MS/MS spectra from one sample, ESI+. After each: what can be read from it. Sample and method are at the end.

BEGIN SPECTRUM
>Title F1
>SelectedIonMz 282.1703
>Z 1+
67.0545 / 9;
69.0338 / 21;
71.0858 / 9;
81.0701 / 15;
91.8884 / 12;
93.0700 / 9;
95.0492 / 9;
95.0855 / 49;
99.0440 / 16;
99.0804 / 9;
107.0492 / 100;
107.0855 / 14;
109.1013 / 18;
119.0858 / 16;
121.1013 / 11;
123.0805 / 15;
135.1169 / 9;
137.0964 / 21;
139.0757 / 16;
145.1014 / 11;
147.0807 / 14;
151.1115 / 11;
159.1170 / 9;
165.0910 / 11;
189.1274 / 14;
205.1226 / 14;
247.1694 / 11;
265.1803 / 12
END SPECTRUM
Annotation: Likely formula C15H20O4 ([M+NH4]+, ion C15H24NO4+). Retention 245 s.
Peaks:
67.0545 C5H7+
69.0338 C4H5O+
71.0858 C5H11+
81.0701 C6H9+
93.0700 C7H9+
95.0492 C6H7O+
95.0855 C7H11+
99.0440 C5H7O2+
99.0804 C6H11O+
107.0492 C7H7O+
107.0855 C8H11+
109.1013 C8H13+
119.0858 C9H11+
121.1013 C9H13+
123.0805 C8H11O+
135.1169 C10H15+
137.0964 C9H13O+
139.0757 C8H11O2+
145.1014 C11H13+
147.0807 C10H11O+
151.1115 C10H15O+
159.1170 C12H15+
165.0910 C10H13O2+
189.1274 C13H17O+
205.1226 C13H17O2+

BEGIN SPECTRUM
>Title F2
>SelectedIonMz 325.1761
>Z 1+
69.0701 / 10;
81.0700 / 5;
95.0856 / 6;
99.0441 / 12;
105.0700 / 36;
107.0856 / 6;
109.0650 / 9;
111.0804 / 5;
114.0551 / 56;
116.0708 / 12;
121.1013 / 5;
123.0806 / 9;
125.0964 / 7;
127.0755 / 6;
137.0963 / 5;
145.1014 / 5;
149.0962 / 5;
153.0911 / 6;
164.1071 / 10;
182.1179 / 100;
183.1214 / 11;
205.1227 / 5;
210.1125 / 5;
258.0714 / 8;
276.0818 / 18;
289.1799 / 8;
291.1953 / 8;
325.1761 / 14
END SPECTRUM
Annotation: Low-mass fragments fit 164.1071 C10H14NO+, 149.0962 C10H13O+, 137.0963 C9H13O+, 127.0755 C7H11O2+, 125.0964 C8H13O+, 123.0806 C8H11O+, 116.0708 C5H10NO2+, 114.0551 C5H8NO2+, 111.0804 C7H11O+, 109.0650 C7H9O+, 107.0856 C8H11+, 105.0700 C8H9+, 99.0441 C5H7O2+, 95.0856 C7H11+, 69.0701 C5H9+. Ranked ion formulas (unconfirmed): C16H25N2O5+ 0.31. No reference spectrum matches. Retention 201 s.

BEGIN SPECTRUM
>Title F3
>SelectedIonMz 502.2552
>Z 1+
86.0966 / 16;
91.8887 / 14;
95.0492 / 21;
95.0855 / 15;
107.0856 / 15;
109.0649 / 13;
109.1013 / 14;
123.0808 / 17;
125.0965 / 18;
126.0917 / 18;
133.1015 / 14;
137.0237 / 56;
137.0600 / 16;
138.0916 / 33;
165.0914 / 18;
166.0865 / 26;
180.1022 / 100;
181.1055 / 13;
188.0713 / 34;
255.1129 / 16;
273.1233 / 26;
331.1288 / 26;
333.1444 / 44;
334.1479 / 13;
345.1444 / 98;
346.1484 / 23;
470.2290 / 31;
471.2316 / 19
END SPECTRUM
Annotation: Losses from the precursor: CH4O to 470.2290. Low-mass fragments fit 165.0914 C10H13O2+, 138.0916 C8H12NO+, 137.0600 C8H9O2+, 133.1015 C10H13+, 126.0917 C7H12NO+, 125.0965 C8H13O+, 123.0808 C8H11O+, 109.1013 C8H13+, 109.0649 C7H9O+, 107.0856 C8H11+, 95.0855 C7H11+, 95.0492 C6H7O+, 86.0966 C5H12N+. Ranked ion formulas (unconfirmed): C26H36N3O7+ 0.43. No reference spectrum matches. Retention 209 s.

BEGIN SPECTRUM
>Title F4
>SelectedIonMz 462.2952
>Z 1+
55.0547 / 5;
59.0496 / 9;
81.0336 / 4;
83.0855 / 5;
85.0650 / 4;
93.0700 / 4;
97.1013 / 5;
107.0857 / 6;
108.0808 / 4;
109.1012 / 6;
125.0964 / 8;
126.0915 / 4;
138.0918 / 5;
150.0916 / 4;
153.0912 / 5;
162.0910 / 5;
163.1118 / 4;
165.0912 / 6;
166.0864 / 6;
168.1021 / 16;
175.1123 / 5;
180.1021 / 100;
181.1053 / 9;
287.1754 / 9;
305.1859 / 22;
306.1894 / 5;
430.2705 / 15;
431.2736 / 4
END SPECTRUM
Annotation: Losses from the precursor: CH4O to 430.2705. Low-mass fragments fit 125.0964 C8H13O+, 109.1012 C8H13+, 107.0857 C8H11+, 59.0496 C3H7O+. Ranked ion formulas (unconfirmed): C25H40N3O5+ 0.12. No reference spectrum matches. Retention 234 s.

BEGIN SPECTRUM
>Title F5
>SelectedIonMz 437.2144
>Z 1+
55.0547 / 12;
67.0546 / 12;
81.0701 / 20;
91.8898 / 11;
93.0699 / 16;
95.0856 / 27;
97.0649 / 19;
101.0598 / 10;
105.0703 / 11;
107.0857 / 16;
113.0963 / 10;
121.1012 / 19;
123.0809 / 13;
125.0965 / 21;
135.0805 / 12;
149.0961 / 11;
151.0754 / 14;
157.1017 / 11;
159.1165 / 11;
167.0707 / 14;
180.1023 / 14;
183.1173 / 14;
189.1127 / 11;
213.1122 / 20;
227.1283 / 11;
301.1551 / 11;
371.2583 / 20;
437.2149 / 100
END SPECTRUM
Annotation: Likely formula C21H34O8 ([M+Na]+, ion C21H34NaO8+). This ion alone may not settle the call. Retention 237 s.
Peaks:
55.0547 C4H7+
67.0546 C5H7+
81.0701 C6H9+
93.0699 C7H9+
95.0856 C7H11+
97.0649 C6H9O+
101.0598 C5H9O2+
105.0703 C8H9+
107.0857 C8H11+
113.0963 C7H13O+
121.1012 C9H13+
123.0809 C8H11O+
125.0965 C8H13O+
135.0805 C9H11O+
149.0961 C10H13O+
151.0754 C9H11O2+
157.1017 C12H13+
159.1165 C12H15+
167.0707 C9H11O3+
183.1173 C14H15+
189.1127 C9H17O4+
213.1122 C11H17O4+
227.1283 C12H19O4+
437.2149 precursor

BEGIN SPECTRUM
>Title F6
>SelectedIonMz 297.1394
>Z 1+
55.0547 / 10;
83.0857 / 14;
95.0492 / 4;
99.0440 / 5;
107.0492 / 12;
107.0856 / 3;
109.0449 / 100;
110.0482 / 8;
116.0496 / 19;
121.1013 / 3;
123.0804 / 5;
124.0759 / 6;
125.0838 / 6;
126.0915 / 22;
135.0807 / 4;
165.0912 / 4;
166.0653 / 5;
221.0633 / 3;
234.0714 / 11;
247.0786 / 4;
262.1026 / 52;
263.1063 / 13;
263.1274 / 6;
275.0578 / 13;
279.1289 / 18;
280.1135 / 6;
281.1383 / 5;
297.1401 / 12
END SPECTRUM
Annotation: [M+H]+ of C18H17FN2O; probably Didesmethyl-citalopram, N#Cc1ccc2c(c1)COC2(CCCN)c1ccc(F)cc1 or a near isomer. Retention 203 s.
Peaks:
55.0547 C4H7+
83.0857 C6H11+
107.0492 C7H7O+
109.0449 C7H6F+
116.0496 C8H6N+
123.0804 C8H11O+
124.0759 C7H10NO+
126.0915 C7H12NO+
166.0653 C12H8N+
234.0714 C16H9FN+
262.1026 C18H13FN+
279.1289 C18H16FN2+
280.1135 C18H15FNO+
297.1401 precursor
Candidates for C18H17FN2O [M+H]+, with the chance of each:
Didesmethyl-citalopram, N#Cc1ccc2c(c1)COC2(CCCN)c1ccc(F)cc1: 0.26
[C-]#[N+]c1ccc2c(c1)COC2(CCCN)c1ccc(F)cc1: 0.05
none of these: 0.69

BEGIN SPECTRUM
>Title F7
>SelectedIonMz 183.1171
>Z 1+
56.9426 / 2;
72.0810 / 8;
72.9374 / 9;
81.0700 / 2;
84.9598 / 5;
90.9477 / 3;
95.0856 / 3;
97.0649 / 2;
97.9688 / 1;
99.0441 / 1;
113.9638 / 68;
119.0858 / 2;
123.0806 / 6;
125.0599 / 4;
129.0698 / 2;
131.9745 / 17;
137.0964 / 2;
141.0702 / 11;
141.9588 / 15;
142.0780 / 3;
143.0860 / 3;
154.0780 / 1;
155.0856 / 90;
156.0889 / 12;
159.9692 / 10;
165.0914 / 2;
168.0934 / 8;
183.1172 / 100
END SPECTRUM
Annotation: Composition C14H15+; not identified further. This scan alone may not settle the call. Retention 220 s.

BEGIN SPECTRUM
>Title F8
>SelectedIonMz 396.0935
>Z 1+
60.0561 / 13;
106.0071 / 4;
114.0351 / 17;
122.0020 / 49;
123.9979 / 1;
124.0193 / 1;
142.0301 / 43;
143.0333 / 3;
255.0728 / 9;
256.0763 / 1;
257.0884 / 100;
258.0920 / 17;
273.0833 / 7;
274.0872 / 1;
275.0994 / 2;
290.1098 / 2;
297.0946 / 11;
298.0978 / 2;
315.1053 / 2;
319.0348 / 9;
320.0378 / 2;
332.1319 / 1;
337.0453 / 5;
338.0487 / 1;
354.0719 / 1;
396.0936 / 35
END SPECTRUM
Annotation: Tentatively CC1(c2cc(NC(=O)c3ccc(F)cn3)ccc2F)CS(=O)(=O)NC(N)=N1 (C16H15F2N5O3S, [M+H]+). Likely class: Benzene and substituted derivatives. Retention 195 s.
Peaks:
114.0351 C5H5FNO+
142.0301 C6H5FNO2+
257.0884 C15H11F2N2+
273.0833 C15H11F2N2O+
297.0946 C16H11F2N4+
319.0348 C15H9F2N2O2S+
337.0453 C15H11F2N2O3S+
396.0936 precursor
Candidates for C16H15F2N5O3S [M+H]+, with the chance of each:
CC1(c2cc(NC(=O)c3ccc(F)cn3)ccc2F)CS(=O)(=O)NC(N)=N1: 0.66
none of these: 0.34

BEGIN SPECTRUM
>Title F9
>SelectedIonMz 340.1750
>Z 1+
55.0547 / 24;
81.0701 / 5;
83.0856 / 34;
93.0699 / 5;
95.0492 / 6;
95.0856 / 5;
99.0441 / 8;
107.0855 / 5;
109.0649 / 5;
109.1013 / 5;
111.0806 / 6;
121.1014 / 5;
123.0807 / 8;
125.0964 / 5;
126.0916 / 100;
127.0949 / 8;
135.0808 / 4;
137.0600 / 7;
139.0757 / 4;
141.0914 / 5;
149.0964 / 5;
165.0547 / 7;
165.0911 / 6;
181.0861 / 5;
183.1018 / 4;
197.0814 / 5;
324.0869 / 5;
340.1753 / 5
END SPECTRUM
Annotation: Ion formula probably C17H26NO6+. This scan alone may not settle the call. Retention 205 s.
Peaks:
55.0547 C4H7+
81.0701 C6H9+
83.0856 C6H11+
93.0699 C7H9+
95.0492 C6H7O+
95.0856 C7H11+
99.0441 C5H7O2+
107.0855 C8H11+
109.0649 C7H9O+
109.1013 C8H13+
111.0806 C7H11O+
121.1014 C9H13+
123.0807 C8H11O+
125.0964 C8H13O+
126.0916 C7H12NO+
135.0808 C9H11O+
137.0600 C8H9O2+
139.0757 C8H11O2+
141.0914 C8H13O2+
149.0964 C10H13O+
165.0547 C9H9O3+
165.0911 C10H13O2+
181.0861 C10H13O3+
183.1018 C10H15O3+
197.0814 C10H13O4+
340.1753 precursor

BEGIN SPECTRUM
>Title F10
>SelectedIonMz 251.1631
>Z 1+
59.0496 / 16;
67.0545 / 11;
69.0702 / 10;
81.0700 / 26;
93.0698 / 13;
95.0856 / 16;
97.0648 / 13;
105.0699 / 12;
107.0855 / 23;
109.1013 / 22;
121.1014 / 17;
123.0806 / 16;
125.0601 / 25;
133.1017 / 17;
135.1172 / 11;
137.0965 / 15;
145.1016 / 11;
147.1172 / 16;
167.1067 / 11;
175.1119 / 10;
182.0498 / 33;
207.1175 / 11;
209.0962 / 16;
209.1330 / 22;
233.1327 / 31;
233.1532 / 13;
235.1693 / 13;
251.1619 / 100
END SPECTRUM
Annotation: Losses from the precursor: H2O to 233.1532. Low-mass fragments fit 147.1172 C11H15+, 145.1016 C11H13+, 137.0965 C9H13O+, 135.1172 C10H15+, 133.1017 C10H13+, 125.0601 C7H9O2+, 123.0806 C8H11O+, 121.1014 C9H13+, 109.1013 C8H13+, 107.0855 C8H11+, 105.0699 C8H9+, 97.0648 C6H9O+, 95.0856 C7H11+, 93.0698 C7H9+, 81.0700 C6H9+, 69.0702 C5H9+, 67.0545 C5H7+, 59.0496 C3H7O+. Formula: undetermined. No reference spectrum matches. Retention 227 s.

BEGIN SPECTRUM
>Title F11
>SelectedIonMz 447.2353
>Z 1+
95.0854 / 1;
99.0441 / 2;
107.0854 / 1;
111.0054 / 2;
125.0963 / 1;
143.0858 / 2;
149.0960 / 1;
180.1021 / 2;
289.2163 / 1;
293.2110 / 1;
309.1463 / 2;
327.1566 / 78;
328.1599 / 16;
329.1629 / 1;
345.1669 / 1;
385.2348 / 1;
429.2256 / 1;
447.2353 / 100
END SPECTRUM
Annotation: Tentatively pravastatin, CCC(C)C(=O)OC1CC(O)C=C2C=CC(C)C(CCC(O)CC(O)CC(=O)O)C21 (C23H36O7, [M+Na]+). Retention 220 s.
Peaks:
327.1566 C18H24NaO4+
447.2353 precursor
Candidates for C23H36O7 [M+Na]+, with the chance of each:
pravastatin, CCC(C)C(=O)OC1CC(O)C=C2C=CC(C)C(CCC(O)CC(O)CC(=O)O)C21: 0.65
CCC(C)C(=O)OC1CC=CC2=CC(O)C(C)C(CCC(O)CC(O)CC(=O)O)C21: 0.12
CCC(O)CC(O)C(C(=O)O)C1C(C)C=CC2=CC(O)CC(OC(=O)C(C)CC)C21: 0.04
CCC(C)C(=O)OC1(O)CC(O)C=C2C=CC(C)C(CCCCC(O)CC(=O)O)C21: 0.03
none of these: 0.16

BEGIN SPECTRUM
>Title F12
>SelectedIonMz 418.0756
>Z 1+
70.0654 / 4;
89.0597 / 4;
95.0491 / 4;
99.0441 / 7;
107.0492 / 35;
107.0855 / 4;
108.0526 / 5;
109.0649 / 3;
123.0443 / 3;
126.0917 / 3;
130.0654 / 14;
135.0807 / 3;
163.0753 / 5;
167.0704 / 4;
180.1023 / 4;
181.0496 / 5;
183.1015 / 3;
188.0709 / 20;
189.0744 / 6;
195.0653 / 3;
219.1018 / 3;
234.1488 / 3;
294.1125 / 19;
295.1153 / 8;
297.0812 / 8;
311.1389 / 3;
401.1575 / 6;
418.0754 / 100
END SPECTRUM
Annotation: Tentatively CC1(c2cc(NC(=O)c3ccc(F)cn3)ccc2F)CS(=O)(=O)NC(N)=N1 (C16H15F2N5O3S, [M+Na]+). Likely class: Benzene and substituted derivatives. This ion alone may not settle the call. Retention 195 s.
Peaks:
70.0654 C4H8N+
95.0491 C6H7O+
99.0441 C5H7O2+
107.0492 C7H7O+
107.0855 C8H11+
109.0649 C7H9O+
123.0443 C7H7O2+
126.0917 C7H12NO+
135.0807 C9H11O+
163.0753 C10H11O2+
294.1125 C14H14FN5Na+
418.0754 precursor

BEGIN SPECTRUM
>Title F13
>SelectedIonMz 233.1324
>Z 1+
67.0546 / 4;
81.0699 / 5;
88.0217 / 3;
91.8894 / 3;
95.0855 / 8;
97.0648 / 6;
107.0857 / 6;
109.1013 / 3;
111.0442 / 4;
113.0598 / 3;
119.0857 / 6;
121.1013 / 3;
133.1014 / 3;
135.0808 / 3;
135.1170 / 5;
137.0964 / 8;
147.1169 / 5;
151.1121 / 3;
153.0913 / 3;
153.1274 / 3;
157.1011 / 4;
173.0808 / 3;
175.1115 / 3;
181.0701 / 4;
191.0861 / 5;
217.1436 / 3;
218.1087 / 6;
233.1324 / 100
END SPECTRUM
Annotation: Ion formula probably C18H17+. This scan alone may not settle the call. Retention 221 s.

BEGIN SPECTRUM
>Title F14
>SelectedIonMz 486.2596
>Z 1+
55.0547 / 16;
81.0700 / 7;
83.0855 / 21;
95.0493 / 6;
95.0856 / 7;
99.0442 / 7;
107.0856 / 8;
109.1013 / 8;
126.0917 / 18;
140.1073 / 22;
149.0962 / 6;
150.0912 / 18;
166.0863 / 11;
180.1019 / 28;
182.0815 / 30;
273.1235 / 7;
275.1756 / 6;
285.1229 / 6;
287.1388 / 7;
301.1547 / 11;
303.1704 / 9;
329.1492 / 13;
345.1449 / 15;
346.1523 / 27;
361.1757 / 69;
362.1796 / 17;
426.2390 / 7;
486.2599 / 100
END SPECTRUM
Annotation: Ion formula probably C26H36N3O6+. Retention 231 s.
Peaks:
55.0547 C4H7+
81.0700 C6H9+
83.0855 C6H11+
95.0493 C6H7O+
95.0856 C7H11+
99.0442 C5H7O2+
107.0856 C8H11+
109.1013 C8H13+
126.0917 C7H12NO+
140.1073 C8H14NO+
149.0962 C10H13O+
150.0912 C9H12NO+
166.0863 C9H12NO2+
180.1019 C10H14NO2+
182.0815 C9H12NO3+
273.1235 C15H17N2O3+
275.1756 C16H23N2O2+
285.1229 C16H17N2O3+
287.1388 C16H19N2O3+
301.1547 C17H21N2O3+
303.1704 C17H23N2O3+
329.1492 C18H21N2O4+
345.1449 C18H21N2O5+
346.1523 C18H22N2O5+•
361.1757 C19H25N2O5+
426.2390 C24H32N3O4+
486.2599 precursor

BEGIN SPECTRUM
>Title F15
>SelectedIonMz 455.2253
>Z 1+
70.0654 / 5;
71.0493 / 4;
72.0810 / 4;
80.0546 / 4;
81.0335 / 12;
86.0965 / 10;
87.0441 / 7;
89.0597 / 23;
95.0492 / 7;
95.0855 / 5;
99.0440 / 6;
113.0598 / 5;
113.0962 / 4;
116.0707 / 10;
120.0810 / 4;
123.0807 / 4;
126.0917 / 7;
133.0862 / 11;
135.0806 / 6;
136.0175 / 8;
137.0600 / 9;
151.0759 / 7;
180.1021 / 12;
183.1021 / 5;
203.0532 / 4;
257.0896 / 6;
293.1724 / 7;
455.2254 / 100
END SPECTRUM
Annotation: Losses from the precursor: C6H10O5 to 293.1724. Low-mass fragments fit 151.0759 C9H11O2+, 135.0806 C9H11O+, 133.0862 C6H13O3+, 126.0917 C7H12NO+, 123.0807 C8H11O+, 120.0810 C8H10N+, 116.0707 C5H10NO2+, 113.0962 C7H13O+, 113.0598 C6H9O2+, 99.0440 C5H7O2+, 95.0855 C7H11+, 95.0492 C6H7O+, 89.0597 C4H9O2+, 87.0441 C4H7O2+, 86.0965 C5H12N+, 81.0335 C5H5O+, 72.0810 C4H10N+, 71.0493 C4H7O+, 70.0654 C4H8N+. Formula: undetermined. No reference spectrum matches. Retention 199 s.
